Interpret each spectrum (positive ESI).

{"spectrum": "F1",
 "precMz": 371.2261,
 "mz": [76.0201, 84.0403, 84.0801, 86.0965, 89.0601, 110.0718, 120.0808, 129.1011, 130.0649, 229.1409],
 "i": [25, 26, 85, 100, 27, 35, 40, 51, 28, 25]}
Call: Small ions: 130.0649 C9H8N+, 120.0808 C8H10N+, 89.0601 C4H9O2+, 86.0965 C5H12N+, 84.0801 C5H10N+. Often a marker: 130.0649 (indole methylene), 120.0808 (phenylalanine immonium), 89.0601 (polyethylene glycol unit); isomers are possible. Elutes at 2.3 min.

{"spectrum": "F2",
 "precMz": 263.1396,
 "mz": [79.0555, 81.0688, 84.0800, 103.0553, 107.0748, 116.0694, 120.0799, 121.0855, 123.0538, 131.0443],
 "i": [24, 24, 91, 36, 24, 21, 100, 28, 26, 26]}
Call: Ion C14H19N2O3+, likely [M+H]+ of C14H18N2O3; structure open. This scan alone may not settle the call. Elutes at 2.3 min.
Peaks:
  81.0688: C6H9+ (C8H10N2O3 lost)
  84.0800: C5H10N+ (C9H9NO3 lost)
  116.0694: C5H10NO2+ (C9H9NO lost)
  120.0799: C8H10N+ (C6H9NO3 lost)
  123.0538: C6H7N2O+ (C8H12O2 lost)
  131.0443: C4H7N2O3+ (C10H12 lost)

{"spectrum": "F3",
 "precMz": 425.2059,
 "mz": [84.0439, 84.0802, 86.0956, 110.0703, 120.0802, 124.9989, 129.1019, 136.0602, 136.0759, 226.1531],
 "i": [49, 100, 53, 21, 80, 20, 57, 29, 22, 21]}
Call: Small ions: 136.0759 C8H10NO+, 120.0802 C8H10N+, 86.0956 C5H12N+, 84.0802 C5H10N+, 84.0439 C4H6NO+. Often a marker: 136.0759 (tyrosine immonium), 120.0802 (phenylalanine immonium), 84.0802 (lysine or pipecolate immonium); isomers are possible. Elutes at 2.3 min.

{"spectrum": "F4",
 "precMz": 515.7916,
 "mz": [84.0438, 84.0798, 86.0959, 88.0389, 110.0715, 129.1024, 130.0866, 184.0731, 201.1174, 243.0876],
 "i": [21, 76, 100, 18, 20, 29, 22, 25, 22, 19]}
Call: Small ions: 130.0866 C6H12NO2+, 129.1024 C6H13N2O+, 88.0389 C3H6NO2+, 86.0959 C5H12N+, 84.0798 C5H10N+, 84.0438 C4H6NO+. Often a marker: 84.0798 (lysine or pipecolate immonium), 84.0438 (glutamate or glutamine fragment); isomers are possible. Elutes at 2.4 min.

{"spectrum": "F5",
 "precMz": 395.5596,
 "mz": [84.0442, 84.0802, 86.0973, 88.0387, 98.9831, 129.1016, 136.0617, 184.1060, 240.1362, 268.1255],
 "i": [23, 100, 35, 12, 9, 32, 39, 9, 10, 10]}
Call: Small ions: 88.0387 C3H6NO2+, 86.0973 C5H12N+, 84.0802 C5H10N+, 84.0442 C4H6NO+. Often a marker: 86.0973 (leucine or isoleucine immonium), 84.0802 (lysine or pipecolate immonium), 84.0442 (glutamate or glutamine fragment); isomers are possible. Elutes at 2.4 min.

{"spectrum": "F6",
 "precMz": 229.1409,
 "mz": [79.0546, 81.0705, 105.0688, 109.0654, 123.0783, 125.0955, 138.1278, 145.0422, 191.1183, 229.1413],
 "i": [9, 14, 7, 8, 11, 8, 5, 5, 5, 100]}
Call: Small ions: 138.1278 C9H16N+. Elutes at 2.4 min.

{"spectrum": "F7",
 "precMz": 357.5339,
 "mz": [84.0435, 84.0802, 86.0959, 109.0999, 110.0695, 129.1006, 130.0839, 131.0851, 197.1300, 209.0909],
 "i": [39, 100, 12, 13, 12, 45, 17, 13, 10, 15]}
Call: Small ions: 131.0851 C10H11+, 86.0959 C5H12N+, 84.0802 C5H10N+. Often a marker: 84.0802 (lysine or pipecolate immonium); isomers are possible. Elutes at 2.4 min.

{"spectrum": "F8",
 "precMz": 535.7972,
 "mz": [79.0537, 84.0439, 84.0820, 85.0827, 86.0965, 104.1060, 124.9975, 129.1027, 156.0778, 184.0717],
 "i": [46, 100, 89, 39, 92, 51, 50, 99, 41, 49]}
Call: Small ions: 129.1027 C6H13N2O+, 104.1060 C5H14NO+, 86.0965 C5H12N+, 84.0439 C4H6NO+, 79.0537 C6H7+. Often a marker: 104.1060 (choline), 84.0439 (glutamate or glutamine fragment); isomers are possible. Elutes at 2.5 min.

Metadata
Organism or sample type: Mus musculus
Mass spectrometer: maXis
Health: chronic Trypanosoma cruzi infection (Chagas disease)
Material: heart tissue
Data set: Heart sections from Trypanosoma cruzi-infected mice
